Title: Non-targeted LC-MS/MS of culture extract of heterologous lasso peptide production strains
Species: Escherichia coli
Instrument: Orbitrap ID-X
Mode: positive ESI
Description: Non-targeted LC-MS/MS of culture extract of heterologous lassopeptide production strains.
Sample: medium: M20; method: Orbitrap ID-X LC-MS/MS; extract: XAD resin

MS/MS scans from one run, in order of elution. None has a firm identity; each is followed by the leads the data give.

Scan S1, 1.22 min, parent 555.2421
183.077 100 [C8H11N2O3+]
127.087 19 [C6H11N2O+]
155.082 18 [C7H11N2O2+]
129.102 13 [C6H13N2O+]
280.131 12
110.071 12 [C5H8N3+]
288.120 10
84.081 10 [C5H10N+]
139.087 10 [C7H11N2O+]
86.060 8 [C4H8NO+]
385.174 7
253.130 7 [C11H17N4O3+]
252.135 7
189.087 6 [C7H13N2O4+]
156.076 6
373.168 5 [C10H25N6O9+]
235.119 5 [C11H15N4O2+]
192.088 4
393.179 4
121.863 4
84.045 4
103.877 3
112.049 3
Call: Ion formula probably C23H35N6O10+. Another ion of the same compound would help confirm this.

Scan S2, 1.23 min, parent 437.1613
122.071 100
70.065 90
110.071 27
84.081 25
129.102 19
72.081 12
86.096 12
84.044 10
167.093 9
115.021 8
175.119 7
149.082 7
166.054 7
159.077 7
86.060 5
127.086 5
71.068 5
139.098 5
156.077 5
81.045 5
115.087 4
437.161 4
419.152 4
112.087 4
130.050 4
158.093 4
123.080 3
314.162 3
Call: Candidate ion formulas, none certain: C26H21N4O3+ (score 0.66, explains 90%); C18H25N6O5S+ (score 0.18, explains 93%). Top candidate: [M+H]+ of C26H20N4O3. If C26H21N4O3+: fragments: 167.093 C7H11N4O+, 159.077 C6H11N2O3+, 156.077 C6H10N3O2+, 149.082 C7H9N4+, 139.098 C6H11N4+, 127.086 C6H11N2O+, 122.071 C6H8N3+, 110.071 C5H8N3+, 86.060 C4H8NO+, 84.081 C5H10N+, 84.044 C4H6NO+, 81.045 C4H5N2+, 72.081 C4H10N+, 70.065 C4H8N+. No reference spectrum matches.

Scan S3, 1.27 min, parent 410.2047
167.082 100 [C8H11N2O2+]
70.065 53 [C4H8N+]
139.087 48 [C7H11N2O+]
111.092 31 [C6H11N2+]
84.081 26 [C5H10N+]
129.102 25 [C6H13N2O+]
86.096 24 [C5H12N+]
122.071 17 [C6H8N3+]
95.060 15 [C5H7N2+]
264.134 14 [C13H18N3O3+]
236.140 13 [C12H18N3O2+]
84.044 11 [C4H6NO+]
110.071 10 [C5H8N3+]
115.087 7 [C5H11N2O+]
307.177 7 [C15H23N4O3+]
313.151 7 [C13H21N4O5+ loss of C5H7NO]
335.172 6 [C16H23N4O4+ loss of C2H5NO2]
102.055 5 [C4H8NO2+]
410.208 5 [C18H28N5O6+ precursor]
235.156 5 [C12H19N4O+]
72.081 5 [C4H10N+]
148.060 4 [C5H10NO4+]
238.119 4
130.050 4
210.123 4
136.076 4
232.083 3
263.150 3
Call: Ion formula probably C18H28N5O6+. Another ion of the same compound would help confirm this.

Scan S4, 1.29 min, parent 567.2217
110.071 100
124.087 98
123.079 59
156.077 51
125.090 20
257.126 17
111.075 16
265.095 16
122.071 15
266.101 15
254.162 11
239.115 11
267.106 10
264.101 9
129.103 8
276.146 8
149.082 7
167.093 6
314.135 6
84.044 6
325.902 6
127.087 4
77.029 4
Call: By mass alone: 167.093 C7H11N4O+, 156.077 C6H10N3O2+, 149.082 C7H9N4+, 129.103 C6H13N2O+, 124.087 C6H10N3+, 122.071 C6H8N3+, 110.071 C5H8N3+, 84.044 C4H6NO+. Often a marker: 110.071 (histidine immonium); isomers are possible. No confident formula. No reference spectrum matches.

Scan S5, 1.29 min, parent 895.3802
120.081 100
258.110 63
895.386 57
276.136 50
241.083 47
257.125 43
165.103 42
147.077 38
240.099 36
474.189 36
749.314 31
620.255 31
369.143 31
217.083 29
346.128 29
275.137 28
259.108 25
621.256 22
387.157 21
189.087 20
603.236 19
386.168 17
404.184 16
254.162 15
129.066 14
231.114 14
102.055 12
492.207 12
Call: By mass alone: 165.103 C9H13N2O+, 147.077 C5H11N2O3+, 129.066 C5H9N2O2+, 120.081 C8H10N+, 102.055 C4H8NO2+. Often a marker: 120.081 (phenylalanine immonium); isomers are possible. No confident formula. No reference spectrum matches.

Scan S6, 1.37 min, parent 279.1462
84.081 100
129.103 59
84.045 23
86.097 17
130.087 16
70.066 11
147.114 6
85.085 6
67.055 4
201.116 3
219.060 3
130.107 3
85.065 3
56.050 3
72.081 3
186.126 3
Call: By mass alone: 86.097 C5H12N+, 84.081 C5H10N+, 84.045 C4H6NO+, 70.066 C4H8N+. Often a marker: 86.097 (leucine or isoleucine immonium), 84.081 (lysine or pipecolate immonium), 84.045 (glutamate or glutamine fragment); isomers are possible. No confident formula. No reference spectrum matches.

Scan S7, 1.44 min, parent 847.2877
474.192 100
749.313 99 [C32H45N8O13+ loss of H3PO4]
120.081 85 [C8H10N+]
328.120 85 [C19H14N5O+]
147.077 52 [C5H11N2O3+]
603.243 51
276.135 50
345.156 47
701.220 41
847.292 40 [C32H48N8O17P+ precursor]
259.108 39 [C14H15N2O3+]
310.107 33
258.110 30
130.050 30 [C5H8NO3+]
241.083 26
165.103 25
282.110 25
439.159 23
572.170 22
731.303 20 [C30H48N6O13P+]
457.173 19
199.072 19
456.175 18
198.088 16 [C8H12N3O3+]
586.218 16
438.161 14
181.061 14
292.095 13
Call: Likely formula C32H47N8O17P ([M+H]+, ion C32H48N8O17P+).
Chance of each structure for C32H47N8O17P [M+H]+: NC(=O)CCC(NC(=O)C(CCC(=O)O)NC(=O)C(CCC(=O)O)NC(=O)C(COP(=O)(O)O)NC(=O)C(CCC(N)=O)NC(=O)C(N)Cc1ccccc1)C(=O)O (in silico) 14%; something else 86%

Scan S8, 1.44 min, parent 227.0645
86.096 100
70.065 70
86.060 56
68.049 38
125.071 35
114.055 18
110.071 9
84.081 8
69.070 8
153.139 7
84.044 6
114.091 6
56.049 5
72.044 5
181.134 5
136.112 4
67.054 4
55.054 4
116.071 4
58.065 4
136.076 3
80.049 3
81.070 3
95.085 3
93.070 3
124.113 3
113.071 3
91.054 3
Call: By mass alone: 125.071 C6H9N2O+, 114.055 C5H8NO2+, 86.060 C4H8NO+, 84.081 C5H10N+, 84.044 C4H6NO+, 72.044 C3H6NO+, 70.065 C4H8N+, 69.070 C5H9+, 68.049 C4H6N+, 56.049 C3H6N+. Often a marker: 70.065 (proline immonium); isomers are possible. Candidate ion formulas, none certain: C7H12N2NaO5+ (score 0.19, explains 87%). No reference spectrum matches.

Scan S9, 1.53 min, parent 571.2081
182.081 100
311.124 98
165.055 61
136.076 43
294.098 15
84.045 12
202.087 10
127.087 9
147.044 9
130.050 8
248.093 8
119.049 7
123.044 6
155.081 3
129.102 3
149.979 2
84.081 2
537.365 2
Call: By mass alone: 136.076 C8H10NO+, 130.050 C5H8NO3+, 127.087 C6H11N2O+, 123.044 C7H7O2+, 84.045 C4H6NO+. Often a marker: 136.076 (tyrosine immonium); isomers are possible. Candidate ion formulas, none certain: C32H31N2O8+ (score 0.26, explains 94%). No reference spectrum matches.

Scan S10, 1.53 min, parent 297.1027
122.071 100 [C6H8N3+]
123.075 81
81.045 14 [C4H5N2+]
70.065 13 [C4H8N+]
110.071 9 [C5H8N3+]
84.081 9 [C5H10N+]
82.048 5
189.122 4
124.083 4
86.096 4
129.102 3
72.081 3
206.148 3
85.084 2
84.044 2
Call: Ion formula probably C12H17N4O3S+.

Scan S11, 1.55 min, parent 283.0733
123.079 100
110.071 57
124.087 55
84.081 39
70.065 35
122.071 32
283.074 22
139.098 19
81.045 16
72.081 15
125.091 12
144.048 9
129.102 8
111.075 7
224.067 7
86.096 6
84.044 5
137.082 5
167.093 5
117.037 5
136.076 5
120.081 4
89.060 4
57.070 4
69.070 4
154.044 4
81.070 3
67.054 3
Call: The ion is C10H16N2NaO4S+. Another ion of the same compound would help confirm this.

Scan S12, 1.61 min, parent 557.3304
158.118 100 [C8H16NO2+]
129.102 78 [C6H13N2O+]
159.121 58
244.167 54 [C11H22N3O3+]
245.170 47
84.081 34 [C5H10N+]
246.172 33 [C13H20N5+]
160.123 22
147.113 17 [C6H15N2O2+]
86.096 15 [C5H12N+]
315.173 14
84.045 13 [C4H6NO+]
72.081 12 [C4H10N+]
130.086 11 [C6H12NO2+]
203.140 10 [C9H19N2O3+]
226.156 10 [C11H20N3O2+]
86.060 10 [C4H8NO+]
227.159 9
187.144 9 [C9H19N2O2+]
316.178 9
204.139 8 [C13H18NO+]
244.138 8
244.129 8 [C10H18N3O4+]
171.076 8 [C7H11N2O3+]
217.119 7
275.075 7
173.129 7 [C8H17N2O2+]
127.087 6 [C6H11N2O+]
Call: Likely formula C25H44N6O8 ([M+H]+, ion C25H45N6O8+). Likely class: Polypeptides. This scan alone may not settle the call.

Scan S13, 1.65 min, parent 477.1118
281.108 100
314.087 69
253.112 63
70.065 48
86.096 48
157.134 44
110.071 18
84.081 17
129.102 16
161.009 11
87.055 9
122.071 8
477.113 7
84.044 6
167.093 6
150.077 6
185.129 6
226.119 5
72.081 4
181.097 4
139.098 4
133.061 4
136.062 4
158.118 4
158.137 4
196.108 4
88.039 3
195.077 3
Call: By mass alone: 167.093 C7H11N4O+, 157.134 C8H17N2O+, 150.077 C6H8N5+, 129.102 C6H13N2O+, 122.071 C6H8N3+, 110.071 C5H8N3+, 87.055 C3H7N2O+, 86.096 C5H12N+, 84.081 C5H10N+, 84.044 C4H6NO+, 70.065 C4H8N+. Often a marker: 110.071 (histidine immonium), 86.096 (leucine or isoleucine immonium), 84.081 (lysine or pipecolate immonium); isomers are possible. No confident formula. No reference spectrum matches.

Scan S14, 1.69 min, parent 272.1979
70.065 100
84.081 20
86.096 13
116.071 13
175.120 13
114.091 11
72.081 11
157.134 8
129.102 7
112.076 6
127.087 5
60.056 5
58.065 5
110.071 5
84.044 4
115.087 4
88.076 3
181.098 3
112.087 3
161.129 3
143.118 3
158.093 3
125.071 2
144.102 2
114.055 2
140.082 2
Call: By mass alone: 157.134 C8H17N2O+, 129.102 C6H13N2O+, 127.087 C6H11N2O+, 116.071 C5H10NO2+, 114.091 C6H12NO+, 112.076 C6H10NO+, 86.096 C5H12N+, 84.081 C5H10N+, 72.081 C4H10N+, 70.065 C4H8N+, 58.065 C3H8N+. Often a marker: 84.081 (lysine or pipecolate immonium), 70.065 (proline immonium); isomers are possible. Candidate ion formulas, none certain: C13H26N3O3+ (score 0.29, explains 91%). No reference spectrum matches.

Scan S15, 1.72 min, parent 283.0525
123.080 100 [C8H11O+]
124.088 73
110.072 68
122.072 15 [C8H10O+•]
125.091 14
70.066 13 [C4H8N+]
111.075 10
81.045 10 [C4H5N2+]
84.081 10 [C5H10N+]
139.099 6
137.083 6
144.049 5
86.097 5 [C5H12N+]
82.053 5
84.045 4 [C4H6NO+]
163.099 4
223.122 3
72.081 3
129.103 3
221.142 2
167.094 2
Call: Ion formula probably C10H16KN2O3S+. Another ion of the same compound would help confirm this.

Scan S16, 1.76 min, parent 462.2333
462.232 100 [C20H33N5NaO6+ precursor]
70.065 72 [C4H8N+]
334.174 66 [C15H25N3NaO4+]
86.096 33 [C5H12N+]
129.102 32 [C6H13N2O+]
84.081 31 [C5H10N+]
237.121 27 [C10H18N2NaO3+]
417.211 21 [C19H30N4NaO5+ loss of CH3NO]
72.081 19 [C4H10N+]
138.053 18 [C5H9NNaO2+]
216.098 16 [C8H14N3O4+]
84.044 15 [C4H6NO+]
266.112 13 [C10H17N3NaO4+]
122.071 12 [C6H8N3+]
244.093 11 [C9H14N3O5+]
219.111 10 [C10H16N2NaO2+]
226.082 10 [C9H12N3O4+]
110.071 9 [C5H8N3+]
445.205 8 [C20H30N4NaO6+ loss of NH3]
201.123 8 [C9H17N2O3+]
102.055 7 [C4H8NO2+]
169.058 7 [C5H10N2NaO3+]
127.087 6 [C6H11N2O+]
87.055 6 [C3H7N2O+]
130.050 6 [C5H8NO3+]
101.071 5 [C4H9N2O+]
244.166 5 [C11H22N3O3+]
247.106 5 [C11H16N2NaO3+]
Call: Ion formula probably C20H33N5NaO6+.

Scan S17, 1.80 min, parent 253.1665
84.081 100 [C5H10N+]
84.044 47 [C4H6NO+]
110.071 42 [C5H8N3+]
81.045 36 [C4H5N2+]
70.065 36 [C4H8N+]
122.071 26 [C6H8N3+]
56.049 13 [C3H6N+]
82.048 13
130.050 12
88.021 12
156.077 9 [C6H10N3O2+ loss of C6H11N]
123.078 8
225.162 8
199.090 7
124.086 7 [C6H10N3+]
86.096 7 [C5H12N+]
107.994 7
120.081 5 [C8H10N+]
72.081 5 [C4H10N+]
129.102 5 [C6H13N2O+]
76.022 4
76.039 4 [C2H6NO2+]
125.090 4
95.060 3
136.076 3
98.060 3
55.018 3
80.049 3
Call: Ion formula probably C12H21N4O2+.

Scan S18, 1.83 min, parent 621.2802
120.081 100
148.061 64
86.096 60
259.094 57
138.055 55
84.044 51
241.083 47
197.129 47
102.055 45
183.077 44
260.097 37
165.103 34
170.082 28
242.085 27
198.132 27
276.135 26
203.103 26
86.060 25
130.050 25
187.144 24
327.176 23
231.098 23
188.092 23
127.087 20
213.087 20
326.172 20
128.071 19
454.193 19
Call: By mass alone: 170.082 C8H12NO3+, 165.103 C9H13N2O+, 148.061 C5H10NO4+, 138.055 C7H8NO2+, 130.050 C5H8NO3+, 128.071 C6H10NO2+, 127.087 C6H11N2O+, 120.081 C8H10N+, 102.055 C4H8NO2+, 86.096 C5H12N+, 86.060 C4H8NO+, 84.044 C4H6NO+. Often a marker: 120.081 (phenylalanine immonium), 86.096 (leucine or isoleucine immonium), 84.044 (glutamate or glutamine fragment); isomers are possible. No confident formula. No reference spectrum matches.

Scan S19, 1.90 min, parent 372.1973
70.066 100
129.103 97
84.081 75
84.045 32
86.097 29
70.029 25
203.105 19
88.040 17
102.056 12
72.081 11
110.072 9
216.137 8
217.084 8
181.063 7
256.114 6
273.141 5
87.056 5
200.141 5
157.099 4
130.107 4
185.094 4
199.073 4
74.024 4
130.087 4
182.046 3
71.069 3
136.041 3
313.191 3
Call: By mass alone: 88.040 C3H6NO2+, 86.097 C5H12N+, 84.081 C5H10N+, 84.045 C4H6NO+, 72.081 C4H10N+, 70.066 C4H8N+, 70.029 C3H4NO+. Often a marker: 86.097 (leucine or isoleucine immonium), 84.081 (lysine or pipecolate immonium), 84.045 (glutamate or glutamine fragment); isomers are possible. No confident formula. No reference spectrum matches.
